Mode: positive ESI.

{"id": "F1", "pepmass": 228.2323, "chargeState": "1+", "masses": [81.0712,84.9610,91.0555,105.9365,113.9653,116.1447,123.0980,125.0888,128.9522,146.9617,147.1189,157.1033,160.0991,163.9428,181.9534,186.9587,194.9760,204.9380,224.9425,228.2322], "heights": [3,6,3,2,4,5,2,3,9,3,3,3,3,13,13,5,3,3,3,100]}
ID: Best ion formula, uncertain: C14H30NO+. This scan alone may not settle the call. RT = 3.8 min

{"id": "F2", "pepmass": 336.0955, "chargeState": "1+", "masses": [139.1426,161.0707,199.0477,246.8302,331.6907,336.0952], "heights": [3,4,26,3,4,100], "assignment": ["","C9H9N2O+","C9H8N2NaO2+","","","precursor"]}
ID: Best ion formula, uncertain: C16H15N3NaO4+. Confidence 0.54. RT = 3.7 min

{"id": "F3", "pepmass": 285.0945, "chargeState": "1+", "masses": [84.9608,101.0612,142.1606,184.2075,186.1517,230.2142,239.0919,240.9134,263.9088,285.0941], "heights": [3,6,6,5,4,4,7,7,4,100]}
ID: Best ion formula, uncertain: C11H18NaO7+. This ion alone may not settle the call. RT = 3.7 min

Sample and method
Organism or sample type: Homo sapiens
Instrument: Q Exactive
Study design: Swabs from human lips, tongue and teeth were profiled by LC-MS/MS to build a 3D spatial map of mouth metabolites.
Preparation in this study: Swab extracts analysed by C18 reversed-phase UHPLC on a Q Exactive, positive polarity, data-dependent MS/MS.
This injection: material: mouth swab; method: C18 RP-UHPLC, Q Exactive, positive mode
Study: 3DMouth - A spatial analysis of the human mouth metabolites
